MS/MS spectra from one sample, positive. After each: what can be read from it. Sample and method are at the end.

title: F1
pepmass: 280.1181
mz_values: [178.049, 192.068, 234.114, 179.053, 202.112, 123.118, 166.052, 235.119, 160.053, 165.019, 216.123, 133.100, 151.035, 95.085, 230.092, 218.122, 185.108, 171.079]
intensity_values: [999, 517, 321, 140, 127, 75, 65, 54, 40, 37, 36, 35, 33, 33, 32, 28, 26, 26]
Composition C14H18NO5+; not identified further. A better scan would help confirm this. Retention 3.6 min.

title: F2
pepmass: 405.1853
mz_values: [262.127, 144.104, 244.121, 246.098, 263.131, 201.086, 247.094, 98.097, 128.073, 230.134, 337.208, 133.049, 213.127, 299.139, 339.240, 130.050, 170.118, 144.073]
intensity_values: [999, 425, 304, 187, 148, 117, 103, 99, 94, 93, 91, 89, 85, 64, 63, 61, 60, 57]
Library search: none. No confident formula. Small ions: 130.050 C5H8NO3+, 98.097 C6H12N+. Retention 1.3 min.

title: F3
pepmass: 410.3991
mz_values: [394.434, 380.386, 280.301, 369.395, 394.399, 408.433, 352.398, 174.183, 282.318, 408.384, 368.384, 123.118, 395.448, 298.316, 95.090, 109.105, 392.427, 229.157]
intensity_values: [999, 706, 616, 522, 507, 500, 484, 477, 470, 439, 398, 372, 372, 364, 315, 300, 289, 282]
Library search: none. No confident formula. Small ions: 123.118 C9H15+. Retention 9.5 min.

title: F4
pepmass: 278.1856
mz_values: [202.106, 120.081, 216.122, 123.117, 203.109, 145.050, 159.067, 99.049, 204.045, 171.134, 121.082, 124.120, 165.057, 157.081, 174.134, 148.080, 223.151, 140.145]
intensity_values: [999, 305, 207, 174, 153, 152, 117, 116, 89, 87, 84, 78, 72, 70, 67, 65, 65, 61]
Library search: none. No confident formula. Small ions: 140.145 C9H18N+, 123.117 C9H15+, 120.081 C8H10N+. Commonly read as 120.081 (phenylalanine immonium), though other structures fit. Retention 3.0 min.

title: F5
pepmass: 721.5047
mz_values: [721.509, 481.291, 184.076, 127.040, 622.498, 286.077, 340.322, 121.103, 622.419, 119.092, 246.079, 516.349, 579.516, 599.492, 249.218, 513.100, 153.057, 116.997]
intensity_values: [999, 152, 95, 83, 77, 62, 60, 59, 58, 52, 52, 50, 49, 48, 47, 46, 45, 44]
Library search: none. No confident formula. Retention 7.3 min.

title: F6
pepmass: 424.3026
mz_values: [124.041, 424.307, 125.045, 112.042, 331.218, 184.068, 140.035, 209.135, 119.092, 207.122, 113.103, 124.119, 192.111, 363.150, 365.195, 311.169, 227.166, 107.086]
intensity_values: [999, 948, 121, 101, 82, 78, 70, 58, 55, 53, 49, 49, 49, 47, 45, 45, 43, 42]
Best ion formula, uncertain: C24H42NO5+. A better scan would help confirm this. Some main peaks are unassigned, so the spectrum may be mixed. Retention 5.9 min.

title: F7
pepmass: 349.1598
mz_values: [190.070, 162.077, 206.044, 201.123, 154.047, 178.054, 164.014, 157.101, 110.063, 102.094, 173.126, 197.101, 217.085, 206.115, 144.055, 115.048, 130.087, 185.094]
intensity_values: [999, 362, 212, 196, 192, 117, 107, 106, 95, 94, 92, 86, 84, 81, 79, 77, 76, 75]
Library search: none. No confident formula. Small ions: 130.087 C6H12NO2+. Retention 2.4 min.

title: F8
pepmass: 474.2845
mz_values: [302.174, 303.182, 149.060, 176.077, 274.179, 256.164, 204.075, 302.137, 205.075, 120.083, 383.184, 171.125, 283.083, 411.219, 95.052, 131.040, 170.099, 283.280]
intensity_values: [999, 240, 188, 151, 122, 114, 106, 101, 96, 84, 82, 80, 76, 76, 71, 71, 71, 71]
Best ion formula, uncertain: C27H40NO6+. Retention 5.7 min.
Peak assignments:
149.060: C9H9O2+
303.182: C15H27O6+
411.219: C25H31O5+ loss of C2H9NO

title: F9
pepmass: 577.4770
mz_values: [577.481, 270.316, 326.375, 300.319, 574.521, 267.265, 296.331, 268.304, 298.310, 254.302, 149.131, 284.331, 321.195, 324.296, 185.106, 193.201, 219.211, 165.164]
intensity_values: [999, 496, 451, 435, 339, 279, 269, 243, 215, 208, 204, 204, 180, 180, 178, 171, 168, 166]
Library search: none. No confident formula. Small ions: 165.164 C12H21+. Retention 9.5 min.

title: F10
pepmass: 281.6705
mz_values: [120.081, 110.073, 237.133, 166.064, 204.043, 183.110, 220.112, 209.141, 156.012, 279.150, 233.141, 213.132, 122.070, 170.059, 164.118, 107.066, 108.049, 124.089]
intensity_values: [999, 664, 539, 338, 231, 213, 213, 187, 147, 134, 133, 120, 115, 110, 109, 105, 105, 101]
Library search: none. No confident formula. Retention 2.6 min.

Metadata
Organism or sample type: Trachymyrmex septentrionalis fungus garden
Instrument: maXis
Material: fungus garden
Method: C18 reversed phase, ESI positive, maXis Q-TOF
Extract: dichloromethane:methanol 2:1
Title: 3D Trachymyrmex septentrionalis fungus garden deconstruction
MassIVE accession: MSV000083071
